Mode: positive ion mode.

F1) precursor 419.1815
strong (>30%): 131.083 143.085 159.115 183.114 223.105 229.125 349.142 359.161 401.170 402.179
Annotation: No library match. No confident formula. Precursor loses H2O to 401.170, C2H4O2 to 359.161. Low-mass fragments fit 143.085 C11H11+. Retention 3.7 min.

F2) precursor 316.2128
strong (>30%): 102.091 [C5H12NO+]
medium (5-30%): 123.094 123.115 [C9H15+] 138.057 140.060 141.017 [C6H5O4+] 225.132 251.071 253.194 295.047
Annotation: C16H30NO5+; most likely C16H29NO5 as [M+H]+. No structure assigned. This scan alone may not settle the call. Retention 2.2 min.
Candidates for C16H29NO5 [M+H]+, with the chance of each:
  COC(=O)CCC(=O)OCCN1C(C)(C)CC(O)CC1(C)C (0.09)
  CC1(C)CC(OC(=O)CCCC(=O)O)CC(C)(C)N1CCO (in silico) (0.03)
  not listed (0.88)

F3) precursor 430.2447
strong (>30%): 159.066 [C7H11O4+] 216.123 [C10H18NO4+]
medium (5-30%): 99.046 115.039 [C5H7O3+] 116.044 123.117 [C9H15+] 160.068 217.128 242.138 [C12H20NO4+] 430.245 [precursor]
Annotation: [M+H]+ of C21H35NO8, probably COC(=O)CCC(=O)OCCN1C(C)(C)CC(OC(=O)CCC(=O)OC)CC1(C)C. Retention 3.3 min.
Candidates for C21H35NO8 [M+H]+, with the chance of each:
  COC(=O)CCC(=O)OCCN1C(C)(C)CC(OC(=O)CCC(=O)OC)CC1(C)C (0.75)
  not listed (0.25)

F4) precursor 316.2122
strong (>30%): 102.092 [C5H12NO+]
medium (5-30%): 115.043 123.117 [C9H15+] 124.118 128.109 129.057 133.044 159.120 245.154 [C16H21O2+] 316.213 [precursor]
Annotation: C16H30NO5+; most likely C16H29NO5 as [M+H]+. No structure assigned. Retention 2.3 min.
Candidates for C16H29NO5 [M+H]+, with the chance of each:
  COC(=O)CCC(=O)OCCN1C(C)(C)CC(O)CC1(C)C (0.11)
  CC1(C)CC(OC(=O)CCCC(=O)O)CC(C)(C)N1CCO (in silico) (0.03)
  COC(=O)CCC(=O)OC1CC(C)(C)N(CCO)C(C)(C)C1 (in silico) (0.03)
  not listed (0.83)

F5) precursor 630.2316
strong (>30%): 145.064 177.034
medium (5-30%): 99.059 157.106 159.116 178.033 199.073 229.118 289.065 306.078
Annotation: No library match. No confident formula. Retention 3.3 min.

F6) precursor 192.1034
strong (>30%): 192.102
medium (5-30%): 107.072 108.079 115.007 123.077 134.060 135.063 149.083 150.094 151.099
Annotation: The ion is C11H14NO2+. This scan alone may not settle the call. Retention 2.4 min.

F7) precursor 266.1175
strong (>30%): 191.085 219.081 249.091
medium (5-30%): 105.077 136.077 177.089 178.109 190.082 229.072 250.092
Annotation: [M+H]+ of C17H15NO2; probably Anonaine, c1ccc2c(c1)CC1NCCc3cc4c(c-2c31)OCO4 or a near isomer. Retention 3.6 min.

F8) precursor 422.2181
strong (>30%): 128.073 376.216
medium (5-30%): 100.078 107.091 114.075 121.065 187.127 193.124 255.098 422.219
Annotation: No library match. No confident formula. Low-mass fragments fit 121.065 C8H9O+. Retention 3.6 min.

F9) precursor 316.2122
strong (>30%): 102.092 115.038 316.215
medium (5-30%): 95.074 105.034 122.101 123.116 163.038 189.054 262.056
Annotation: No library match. Tentative formulas, best first: C16H30NO5+ 0.55. The first would be C16H29NO5 as [M+H]+. Under C16H30NO5+: peaks explained: 163.038 C9H7O3+, 123.116 C9H15+, 115.038 C5H7O3+, 105.034 C7H5O+, 102.092 C5H12NO+. Retention 2.3 min.

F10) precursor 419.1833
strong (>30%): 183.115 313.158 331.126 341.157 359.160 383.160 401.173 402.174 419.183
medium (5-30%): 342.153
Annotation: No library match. Tentative formulas, best first: C18H31N2O7S+ 0.35. Precursor loses H2O to 401.173, 2 H2O to 383.160, C2H4O2 to 359.160. Retention 3.6 min.

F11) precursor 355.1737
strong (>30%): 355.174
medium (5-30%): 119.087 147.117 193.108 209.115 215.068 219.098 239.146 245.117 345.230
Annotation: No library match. No confident formula. Precursor loses C6H10O4 to 209.115. Low-mass fragments fit 147.117 C11H15+. Retention 3.3 min.

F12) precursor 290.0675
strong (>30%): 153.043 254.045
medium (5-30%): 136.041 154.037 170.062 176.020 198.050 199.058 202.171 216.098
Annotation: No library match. Tentative formulas, best first: C11H16NO6S+ 0.10. Precursor loses 2 H2O to 254.045. Retention 3.0 min.

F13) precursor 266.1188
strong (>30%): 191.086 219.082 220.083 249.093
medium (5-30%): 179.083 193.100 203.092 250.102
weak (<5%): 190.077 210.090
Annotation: The ion is C17H16NO2+. This scan alone may not settle the call. Retention 3.6 min.

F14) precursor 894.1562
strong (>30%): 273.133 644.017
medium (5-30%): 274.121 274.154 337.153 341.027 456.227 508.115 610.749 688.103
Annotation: Tentative composition C27H43N7O19P3S+. This scan alone may not settle the call. Retention 2.4 min.

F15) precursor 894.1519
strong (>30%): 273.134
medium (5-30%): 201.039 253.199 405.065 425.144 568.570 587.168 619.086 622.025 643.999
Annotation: Tentative composition C27H43N7O19P3S+. Retention 2.5 min.

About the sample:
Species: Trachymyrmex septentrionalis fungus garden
MS platform: maXis
Run details: material: fungus garden; method: C18 UHPLC, maXis Q-TOF ESI; extract: DCM:MeOH 2:1
Dataset: 20180213 NSF FGA metadata MassIVE
